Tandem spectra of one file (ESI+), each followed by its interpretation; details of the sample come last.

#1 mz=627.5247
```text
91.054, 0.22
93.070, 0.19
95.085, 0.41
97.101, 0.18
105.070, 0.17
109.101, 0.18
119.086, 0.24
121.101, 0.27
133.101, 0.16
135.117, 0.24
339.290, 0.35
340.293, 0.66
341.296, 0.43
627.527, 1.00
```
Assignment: Ion formula probably C41H69O4+. What was isolated is the M+2 isotope of that ion. (p = 0.68). RT = 918 s

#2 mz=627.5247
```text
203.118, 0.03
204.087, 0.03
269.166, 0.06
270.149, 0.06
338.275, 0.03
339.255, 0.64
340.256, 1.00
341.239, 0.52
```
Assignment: Ion formula probably C41H69O4+. What was isolated is the M+2 isotope of that ion. RT = 918 s

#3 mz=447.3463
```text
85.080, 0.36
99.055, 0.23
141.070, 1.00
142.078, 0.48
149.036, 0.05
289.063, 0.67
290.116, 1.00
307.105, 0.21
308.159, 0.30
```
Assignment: Ion formula probably C28H47O4+. This scan alone may not settle the call. Some main peaks are unassigned, so the spectrum may be mixed. RT = 920 s

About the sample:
Organism or sample type: Homo sapiens
Mass spectrometer: LTQ Orbitrap Velos
Run details: strain: Huh7 cell line; material: cultured cells (lipid extract); treatment: Zika virus infection; method: positive ion mode lipidomics, LC-MS/MS; time: 48 h post infection
Data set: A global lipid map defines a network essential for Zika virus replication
